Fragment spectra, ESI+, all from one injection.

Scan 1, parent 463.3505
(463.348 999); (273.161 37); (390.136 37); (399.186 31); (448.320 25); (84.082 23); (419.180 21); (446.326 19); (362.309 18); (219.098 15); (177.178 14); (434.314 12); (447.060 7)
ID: Ion formula probably C25H48N2NaO4+. This ion alone may not settle the call. Elutes at 2.1 min.

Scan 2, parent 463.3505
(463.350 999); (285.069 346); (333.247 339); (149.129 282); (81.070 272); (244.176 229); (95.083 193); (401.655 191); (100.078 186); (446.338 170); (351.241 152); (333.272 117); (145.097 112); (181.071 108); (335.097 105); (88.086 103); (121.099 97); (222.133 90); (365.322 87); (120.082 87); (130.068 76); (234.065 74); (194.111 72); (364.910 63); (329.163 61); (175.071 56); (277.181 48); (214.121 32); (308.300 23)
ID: Ion formula probably C25H48N2NaO4+. This ion alone may not settle the call. (p = 0.73). Elutes at 2.1 min.
Peak assignments: 463.350 C25H48N2NaO4+ (precursor); 333.247 C18H34N2NaO2+; 120.082 C8H10N+; 81.070 C6H9+

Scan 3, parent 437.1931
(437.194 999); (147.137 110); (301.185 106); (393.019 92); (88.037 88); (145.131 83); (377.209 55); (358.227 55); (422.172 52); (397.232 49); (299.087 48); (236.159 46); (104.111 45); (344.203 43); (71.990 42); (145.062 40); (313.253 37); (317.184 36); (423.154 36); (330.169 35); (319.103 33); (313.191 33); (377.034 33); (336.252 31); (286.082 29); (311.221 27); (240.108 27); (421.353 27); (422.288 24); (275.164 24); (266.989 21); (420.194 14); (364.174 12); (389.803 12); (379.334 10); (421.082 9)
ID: Ion formula probably C24H30NaO6+. This ion alone may not settle the call. Elutes at 2.1 min.

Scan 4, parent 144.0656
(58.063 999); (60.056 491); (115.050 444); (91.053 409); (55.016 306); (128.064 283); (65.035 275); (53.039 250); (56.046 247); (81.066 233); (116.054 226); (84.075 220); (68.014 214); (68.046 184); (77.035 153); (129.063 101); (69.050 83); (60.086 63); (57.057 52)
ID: Ion formula probably C6H10NO3+. Much of the strong signal is not assigned to this ion. Elutes at 2.1 min.

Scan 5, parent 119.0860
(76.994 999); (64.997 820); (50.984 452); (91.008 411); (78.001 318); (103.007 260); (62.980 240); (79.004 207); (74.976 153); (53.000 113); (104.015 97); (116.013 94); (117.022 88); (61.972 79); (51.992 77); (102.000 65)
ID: The ion is C9H11+. This scan alone may not settle the call. Much of the strong signal is not assigned to this ion. Elutes at 2.1 min.

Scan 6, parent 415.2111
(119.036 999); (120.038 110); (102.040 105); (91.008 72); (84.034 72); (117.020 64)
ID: Ion formula probably C24H31O6+. This scan alone may not settle the call. Much of the strong signal is not assigned to this ion. Elutes at 2.2 min.

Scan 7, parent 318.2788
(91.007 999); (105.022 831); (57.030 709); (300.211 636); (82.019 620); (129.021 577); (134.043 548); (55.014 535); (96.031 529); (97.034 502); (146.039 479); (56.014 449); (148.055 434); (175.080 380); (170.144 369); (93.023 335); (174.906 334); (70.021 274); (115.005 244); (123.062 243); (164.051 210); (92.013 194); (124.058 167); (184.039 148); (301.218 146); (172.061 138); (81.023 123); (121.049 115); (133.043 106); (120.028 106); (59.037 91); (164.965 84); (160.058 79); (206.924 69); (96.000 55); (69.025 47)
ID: The ion is C21H36NO+. This scan alone may not settle the call. Much of the strong signal is not assigned to this ion. Elutes at 2.2 min.

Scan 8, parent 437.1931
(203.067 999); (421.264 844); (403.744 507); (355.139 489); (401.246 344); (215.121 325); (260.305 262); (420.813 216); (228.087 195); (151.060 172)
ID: Ion formula probably C24H30NaO6+. This ion alone may not settle the call. Elutes at 2.2 min.

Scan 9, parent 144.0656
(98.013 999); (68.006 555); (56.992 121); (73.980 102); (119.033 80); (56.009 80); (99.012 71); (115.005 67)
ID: The ion is C6H10NO3+. This scan alone may not settle the call. Much of the strong signal is not assigned to this ion. Elutes at 2.2 min.

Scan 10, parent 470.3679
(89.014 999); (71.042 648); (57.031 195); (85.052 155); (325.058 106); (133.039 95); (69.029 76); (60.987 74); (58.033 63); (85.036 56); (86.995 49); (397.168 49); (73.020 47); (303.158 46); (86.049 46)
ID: Ion formula probably C23H52NO8+. This scan alone may not settle the call. Much of the strong signal is not assigned to this ion. Elutes at 2.2 min.

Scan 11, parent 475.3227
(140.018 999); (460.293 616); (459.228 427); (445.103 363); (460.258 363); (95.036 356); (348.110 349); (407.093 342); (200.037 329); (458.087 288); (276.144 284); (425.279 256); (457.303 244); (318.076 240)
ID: Ion formula probably C23H48NaO8+. This ion alone may not settle the call. Elutes at 2.2 min.

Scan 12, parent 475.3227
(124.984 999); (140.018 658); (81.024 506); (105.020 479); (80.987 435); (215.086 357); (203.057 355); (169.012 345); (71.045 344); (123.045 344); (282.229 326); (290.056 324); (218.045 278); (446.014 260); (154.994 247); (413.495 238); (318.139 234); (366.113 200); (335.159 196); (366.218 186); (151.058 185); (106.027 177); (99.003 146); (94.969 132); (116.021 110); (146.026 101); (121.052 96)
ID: The ion is C23H48NaO8+. This ion alone may not settle the call. Elutes at 2.2 min.

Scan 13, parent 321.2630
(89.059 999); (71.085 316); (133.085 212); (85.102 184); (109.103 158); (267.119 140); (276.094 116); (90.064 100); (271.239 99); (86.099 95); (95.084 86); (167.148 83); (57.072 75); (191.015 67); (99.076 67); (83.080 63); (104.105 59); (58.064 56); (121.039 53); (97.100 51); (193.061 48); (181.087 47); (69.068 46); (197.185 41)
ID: C17H37O5+; most likely C17H36O5 as [M+H]+. No structure assigned. (p = 0.90). Elutes at 2.3 min.
Peak assignments: 97.100 C7H13+; 95.084 C7H11+; 85.102 C6H13+; 71.085 C5H11+; 69.068 C5H9+
Candidates for C17H36O5 [M+H]+, with the chance of each: 0.38 2-[2-[2-(2-nonoxyethoxy)ethoxy]ethoxy]ethanol, CCCCCCCCCOCCOCCOCCOCCO; 0.05 2-[2-[2-[2-(2-methyloctoxy)ethoxy]ethoxy]ethoxy]ethanol, CCCCCCC(C)COCCOCCOCCOCCO; 0.04 2-[2-[2-[2-(6-methyloctoxy)ethoxy]ethoxy]ethoxy]ethanol, CCC(C)CCCCCOCCOCCOCCOCCO; 0.04 2-[2-[2-[2-(7-methyloctoxy)ethoxy]ethoxy]ethoxy]ethanol, CC(C)CCCCCCOCCOCCOCCOCCO; 0.03 2-[2-[2-(2-nonan-2-yloxyethoxy)ethoxy]ethoxy]ethanol, CCCCCCCC(C)OCCOCCOCCOCCO; 0.46 not listed

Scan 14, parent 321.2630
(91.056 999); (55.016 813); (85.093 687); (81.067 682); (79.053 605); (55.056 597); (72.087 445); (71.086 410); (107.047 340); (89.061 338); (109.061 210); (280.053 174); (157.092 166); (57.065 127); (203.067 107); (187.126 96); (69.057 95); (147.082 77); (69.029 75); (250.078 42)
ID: C17H37O5+; most likely C17H36O5 as [M+H]+. No structure assigned. This scan alone may not settle the call. (p = 0.82). Elutes at 2.3 min.
Peak assignments: 107.047 C7H7O+; 91.056 C7H7+; 79.053 C6H7+; 71.086 C5H11+; 55.016 C3H3O+
Candidates for C17H36O5 [M+H]+, with the chance of each: 0.37 2-[2-[2-(2-nonoxyethoxy)ethoxy]ethoxy]ethanol, CCCCCCCCCOCCOCCOCCOCCO; 0.04 2-[2-[2-[2-(2-methyloctoxy)ethoxy]ethoxy]ethoxy]ethanol, CCCCCCC(C)COCCOCCOCCOCCO; 0.03 2-[2-[2-[2-(6-methyloctoxy)ethoxy]ethoxy]ethoxy]ethanol, CCC(C)CCCCCOCCOCCOCCOCCO; 0.03 2-[2-[2-[2-(4-methyloctoxy)ethoxy]ethoxy]ethoxy]ethanol, CCCCC(C)CCCOCCOCCOCCOCCO; 0.03 2-[2-[2-[2-(7-methyloctoxy)ethoxy]ethoxy]ethoxy]ethanol, CC(C)CCCCCCOCCOCCOCCOCCO; 0.50 not listed

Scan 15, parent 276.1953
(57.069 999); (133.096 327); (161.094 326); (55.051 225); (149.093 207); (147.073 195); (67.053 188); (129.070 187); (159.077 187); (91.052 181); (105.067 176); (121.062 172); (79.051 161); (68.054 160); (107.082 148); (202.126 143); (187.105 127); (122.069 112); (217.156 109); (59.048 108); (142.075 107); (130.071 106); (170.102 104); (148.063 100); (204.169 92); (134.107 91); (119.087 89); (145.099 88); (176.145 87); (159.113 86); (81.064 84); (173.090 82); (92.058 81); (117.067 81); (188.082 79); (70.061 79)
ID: Ion formula probably C17H26NO2+. Much of the strong signal is not assigned to this ion. Elutes at 2.3 min.

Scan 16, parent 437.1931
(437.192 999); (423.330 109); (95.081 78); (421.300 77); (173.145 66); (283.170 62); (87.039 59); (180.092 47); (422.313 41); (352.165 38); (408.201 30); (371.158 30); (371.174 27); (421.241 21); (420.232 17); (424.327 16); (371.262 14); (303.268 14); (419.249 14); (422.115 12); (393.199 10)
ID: Ion formula probably C24H30NaO6+. This ion alone may not settle the call. Elutes at 2.3 min.

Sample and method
Organism or sample type: Antarctic bacteria
Instrument: Agilent QTOF
Study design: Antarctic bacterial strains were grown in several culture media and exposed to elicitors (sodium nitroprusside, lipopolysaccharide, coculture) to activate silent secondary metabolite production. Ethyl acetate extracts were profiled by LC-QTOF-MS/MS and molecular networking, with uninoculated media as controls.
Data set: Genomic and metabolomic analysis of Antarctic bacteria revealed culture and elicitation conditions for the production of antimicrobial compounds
Keywords: Metabolome, Antarctic, Bacteria
